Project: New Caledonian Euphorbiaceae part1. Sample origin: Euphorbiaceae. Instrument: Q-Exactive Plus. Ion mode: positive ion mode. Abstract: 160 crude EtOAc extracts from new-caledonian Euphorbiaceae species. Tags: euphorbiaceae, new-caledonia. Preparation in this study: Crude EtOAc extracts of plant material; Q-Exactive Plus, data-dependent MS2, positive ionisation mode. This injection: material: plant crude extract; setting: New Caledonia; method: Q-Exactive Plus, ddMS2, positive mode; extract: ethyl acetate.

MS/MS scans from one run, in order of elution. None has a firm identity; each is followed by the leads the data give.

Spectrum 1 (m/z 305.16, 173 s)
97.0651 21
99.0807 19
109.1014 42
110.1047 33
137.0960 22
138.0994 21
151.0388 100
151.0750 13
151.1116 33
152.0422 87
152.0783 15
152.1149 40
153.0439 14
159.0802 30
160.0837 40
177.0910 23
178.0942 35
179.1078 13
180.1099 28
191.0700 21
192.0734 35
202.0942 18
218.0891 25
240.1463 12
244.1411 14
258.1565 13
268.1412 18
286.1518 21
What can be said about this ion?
By mass alone: 151.1116 C10H15O+, 137.0960 C9H13O+, 109.1014 C8H13+, 99.0807 C6H11O+, 97.0651 C6H9O+. Formula: undetermined. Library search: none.

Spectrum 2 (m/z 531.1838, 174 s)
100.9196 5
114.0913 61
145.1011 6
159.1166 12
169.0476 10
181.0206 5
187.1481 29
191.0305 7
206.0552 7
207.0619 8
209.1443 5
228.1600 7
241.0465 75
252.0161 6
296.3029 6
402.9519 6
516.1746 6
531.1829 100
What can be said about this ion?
By mass alone: 114.0913 C6H12NO+. Formula: undetermined. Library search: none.

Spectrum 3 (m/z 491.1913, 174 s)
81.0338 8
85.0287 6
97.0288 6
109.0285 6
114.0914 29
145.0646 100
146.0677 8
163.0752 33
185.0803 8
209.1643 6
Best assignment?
By mass alone: 114.0914 C6H12NO+, 109.0285 C6H5O2+, 97.0288 C5H5O2+, 85.0287 C4H5O2+, 81.0338 C5H5O+. Formula: undetermined. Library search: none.

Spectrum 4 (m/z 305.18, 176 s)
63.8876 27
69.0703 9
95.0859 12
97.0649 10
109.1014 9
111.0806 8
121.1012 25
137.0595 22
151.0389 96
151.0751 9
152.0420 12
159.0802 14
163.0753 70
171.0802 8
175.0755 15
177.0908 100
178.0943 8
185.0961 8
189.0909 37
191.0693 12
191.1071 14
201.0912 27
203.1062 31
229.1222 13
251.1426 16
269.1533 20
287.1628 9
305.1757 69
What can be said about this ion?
By mass alone: 111.0806 C7H11O+, 109.1014 C8H13+, 97.0649 C6H9O+, 95.0859 C7H11+, 69.0703 C5H9+. Formula: undetermined. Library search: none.

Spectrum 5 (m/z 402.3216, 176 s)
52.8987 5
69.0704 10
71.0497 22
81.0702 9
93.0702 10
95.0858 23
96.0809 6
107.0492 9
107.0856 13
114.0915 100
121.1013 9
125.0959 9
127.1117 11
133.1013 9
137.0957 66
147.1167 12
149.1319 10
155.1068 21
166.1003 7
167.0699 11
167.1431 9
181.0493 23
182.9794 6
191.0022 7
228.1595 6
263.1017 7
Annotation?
By mass alone: 167.1431 C11H19O+, 155.1068 C9H15O2+, 127.1117 C8H15O+, 125.0959 C8H13O+, 114.0915 C6H12NO+, 107.0856 C8H11+, 107.0492 C7H7O+, 96.0809 C6H10N+, 95.0858 C7H11+, 93.0702 C7H9+, 81.0702 C6H9+, 71.0497 C4H7O+, 69.0704 C5H9+. Formula: undetermined. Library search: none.

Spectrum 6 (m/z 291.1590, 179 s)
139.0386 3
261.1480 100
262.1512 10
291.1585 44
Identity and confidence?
Formula: undetermined. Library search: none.

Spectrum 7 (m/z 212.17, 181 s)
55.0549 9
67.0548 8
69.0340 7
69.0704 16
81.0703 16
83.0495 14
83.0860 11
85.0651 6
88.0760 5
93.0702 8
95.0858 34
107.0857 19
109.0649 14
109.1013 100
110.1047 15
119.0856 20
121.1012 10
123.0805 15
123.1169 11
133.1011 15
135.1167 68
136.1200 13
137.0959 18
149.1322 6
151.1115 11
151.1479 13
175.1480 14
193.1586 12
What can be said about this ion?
Formula: undetermined. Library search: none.

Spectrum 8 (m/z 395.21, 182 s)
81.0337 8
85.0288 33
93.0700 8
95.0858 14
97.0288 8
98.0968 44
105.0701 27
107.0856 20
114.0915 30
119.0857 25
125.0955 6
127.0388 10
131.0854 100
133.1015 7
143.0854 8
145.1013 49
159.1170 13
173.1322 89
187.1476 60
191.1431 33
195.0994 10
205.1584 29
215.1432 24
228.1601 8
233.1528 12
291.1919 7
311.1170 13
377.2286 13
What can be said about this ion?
By mass alone: 173.1322 C13H17+, 143.0854 C11H11+, 131.0854 C10H11+, 127.0388 C6H7O3+, 119.0857 C9H11+, 114.0915 C6H12NO+, 107.0856 C8H11+, 105.0701 C8H9+, 98.0968 C6H12N+, 97.0288 C5H5O2+, 95.0858 C7H11+, 93.0700 C7H9+, 85.0288 C4H5O2+, 81.0337 C5H5O+. Formula: undetermined. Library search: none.

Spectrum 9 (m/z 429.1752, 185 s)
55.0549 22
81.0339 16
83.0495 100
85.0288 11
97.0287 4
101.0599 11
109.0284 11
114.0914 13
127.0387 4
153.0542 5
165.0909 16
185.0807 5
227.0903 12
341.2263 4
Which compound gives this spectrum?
By mass alone: 114.0914 C6H12NO+, 109.0284 C6H5O2+, 101.0599 C5H9O2+, 85.0288 C4H5O2+, 83.0495 C5H7O+, 81.0339 C5H5O+. Formula: undetermined. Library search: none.

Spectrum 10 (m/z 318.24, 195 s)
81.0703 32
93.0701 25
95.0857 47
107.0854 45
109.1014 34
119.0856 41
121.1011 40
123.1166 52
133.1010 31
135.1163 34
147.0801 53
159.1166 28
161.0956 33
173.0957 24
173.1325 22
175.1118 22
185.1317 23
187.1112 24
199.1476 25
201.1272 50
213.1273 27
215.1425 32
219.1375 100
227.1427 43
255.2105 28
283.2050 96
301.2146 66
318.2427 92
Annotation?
By mass alone: 109.1014 C8H13+, 107.0854 C8H11+, 95.0857 C7H11+, 93.0701 C7H9+, 81.0703 C6H9+. Formula: undetermined. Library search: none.

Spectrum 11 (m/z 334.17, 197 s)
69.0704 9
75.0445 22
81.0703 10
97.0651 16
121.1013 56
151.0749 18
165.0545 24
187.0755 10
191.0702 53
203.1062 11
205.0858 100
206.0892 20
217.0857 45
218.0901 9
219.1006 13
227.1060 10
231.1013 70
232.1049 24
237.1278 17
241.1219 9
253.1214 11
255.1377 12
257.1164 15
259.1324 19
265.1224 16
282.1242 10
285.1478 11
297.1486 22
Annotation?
By mass alone: 97.0651 C6H9O+, 81.0703 C6H9+, 75.0445 C3H7O2+, 69.0704 C5H9+. Formula: undetermined. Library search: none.

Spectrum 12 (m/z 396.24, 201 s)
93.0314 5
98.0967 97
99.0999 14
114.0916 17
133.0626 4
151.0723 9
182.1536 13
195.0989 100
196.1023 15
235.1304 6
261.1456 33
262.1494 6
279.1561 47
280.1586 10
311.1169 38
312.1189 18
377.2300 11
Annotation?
By mass alone: 114.0916 C6H12NO+, 98.0967 C6H12N+. Formula: undetermined. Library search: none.

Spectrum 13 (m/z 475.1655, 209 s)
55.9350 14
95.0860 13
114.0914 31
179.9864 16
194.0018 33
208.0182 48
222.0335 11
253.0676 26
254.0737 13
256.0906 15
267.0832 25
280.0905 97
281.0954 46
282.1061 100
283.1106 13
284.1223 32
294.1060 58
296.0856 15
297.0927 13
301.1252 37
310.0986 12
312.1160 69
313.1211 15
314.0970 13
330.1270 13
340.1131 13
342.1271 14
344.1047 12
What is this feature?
By mass alone: 114.0914 C6H12NO+, 95.0860 C7H11+. Formula: undetermined. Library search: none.

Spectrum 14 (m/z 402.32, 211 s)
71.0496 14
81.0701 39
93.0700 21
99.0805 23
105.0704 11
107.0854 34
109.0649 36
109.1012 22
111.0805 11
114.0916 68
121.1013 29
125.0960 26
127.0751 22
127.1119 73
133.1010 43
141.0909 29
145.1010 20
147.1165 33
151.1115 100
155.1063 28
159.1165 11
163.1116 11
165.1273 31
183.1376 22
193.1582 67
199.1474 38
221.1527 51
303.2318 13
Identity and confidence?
By mass alone: 165.1273 C11H17O+, 163.1116 C11H15O+, 151.1115 C10H15O+, 141.0909 C8H13O2+, 127.1119 C8H15O+, 127.0751 C7H11O2+, 125.0960 C8H13O+, 114.0916 C6H12NO+, 111.0805 C7H11O+, 109.1012 C8H13+, 109.0649 C7H9O+, 107.0854 C8H11+, 105.0704 C8H9+, 99.0805 C6H11O+, 93.0700 C7H9+, 81.0701 C6H9+, 71.0496 C4H7O+. Formula: undetermined. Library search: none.

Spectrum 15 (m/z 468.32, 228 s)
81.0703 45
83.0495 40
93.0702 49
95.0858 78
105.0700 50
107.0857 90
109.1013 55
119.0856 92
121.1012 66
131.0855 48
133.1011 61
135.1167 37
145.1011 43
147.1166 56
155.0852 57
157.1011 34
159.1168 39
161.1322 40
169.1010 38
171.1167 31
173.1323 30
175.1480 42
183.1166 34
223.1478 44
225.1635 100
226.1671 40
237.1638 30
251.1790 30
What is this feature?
By mass alone: 173.1323 C13H17+, 171.1167 C13H15+, 169.1010 C13H13+, 161.1322 C12H17+, 157.1011 C12H13+, 155.0852 C12H11+, 131.0855 C10H11+, 119.0856 C9H11+, 109.1013 C8H13+, 107.0857 C8H11+, 105.0700 C8H9+, 95.0858 C7H11+, 93.0702 C7H9+, 83.0495 C5H7O+, 81.0703 C6H9+. Formula: undetermined. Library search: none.

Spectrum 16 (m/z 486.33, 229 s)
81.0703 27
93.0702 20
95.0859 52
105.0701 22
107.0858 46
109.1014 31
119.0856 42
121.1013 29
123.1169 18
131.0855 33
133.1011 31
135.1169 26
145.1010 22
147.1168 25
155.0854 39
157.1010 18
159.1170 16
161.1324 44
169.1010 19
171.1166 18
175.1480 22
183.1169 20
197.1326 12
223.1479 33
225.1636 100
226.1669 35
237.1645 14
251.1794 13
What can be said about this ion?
By mass alone: 171.1166 C13H15+, 169.1010 C13H13+, 161.1324 C12H17+, 157.1010 C12H13+, 155.0854 C12H11+, 131.0855 C10H11+, 119.0856 C9H11+, 109.1014 C8H13+, 107.0858 C8H11+, 105.0701 C8H9+, 95.0859 C7H11+, 93.0702 C7H9+, 81.0703 C6H9+. Formula: undetermined. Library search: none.

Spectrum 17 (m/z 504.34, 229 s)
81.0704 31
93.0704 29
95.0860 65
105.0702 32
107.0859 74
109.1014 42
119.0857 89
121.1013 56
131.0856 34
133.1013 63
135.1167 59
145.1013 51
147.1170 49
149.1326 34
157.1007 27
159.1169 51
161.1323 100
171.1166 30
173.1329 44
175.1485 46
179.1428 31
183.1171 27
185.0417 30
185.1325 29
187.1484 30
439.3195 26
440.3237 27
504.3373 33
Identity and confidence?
C30H47O6+; most likely C30H46O6 as [M+H]+. No structure assigned. What was isolated is the M+1 isotope of that ion. Confidence 0.80.

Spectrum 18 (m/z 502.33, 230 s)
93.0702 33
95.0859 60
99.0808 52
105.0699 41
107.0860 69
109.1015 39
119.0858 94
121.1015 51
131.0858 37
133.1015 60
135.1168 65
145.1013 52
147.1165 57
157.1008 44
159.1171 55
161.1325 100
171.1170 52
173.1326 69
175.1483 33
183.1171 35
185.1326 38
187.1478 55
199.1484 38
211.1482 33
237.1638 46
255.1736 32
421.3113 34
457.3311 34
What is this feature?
By mass alone: 173.1326 C13H17+, 171.1170 C13H15+, 161.1325 C12H17+, 157.1008 C12H13+, 131.0858 C10H11+, 119.0858 C9H11+, 109.1015 C8H13+, 107.0860 C8H11+, 105.0699 C8H9+, 99.0808 C6H11O+, 95.0859 C7H11+, 93.0702 C7H9+. Formula: undetermined. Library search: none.

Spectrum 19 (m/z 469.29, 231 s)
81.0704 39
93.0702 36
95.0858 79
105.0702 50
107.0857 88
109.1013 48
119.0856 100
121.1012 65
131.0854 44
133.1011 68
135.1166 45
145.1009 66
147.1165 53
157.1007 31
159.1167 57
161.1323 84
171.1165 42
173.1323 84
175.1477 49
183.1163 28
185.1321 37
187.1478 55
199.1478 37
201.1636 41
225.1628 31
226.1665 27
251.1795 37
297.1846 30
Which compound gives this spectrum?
By mass alone: 173.1323 C13H17+, 171.1165 C13H15+, 161.1323 C12H17+, 157.1007 C12H13+, 131.0854 C10H11+, 119.0856 C9H11+, 109.1013 C8H13+, 107.0857 C8H11+, 105.0702 C8H9+, 95.0858 C7H11+, 93.0702 C7H9+, 81.0704 C6H9+. Formula: undetermined. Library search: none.
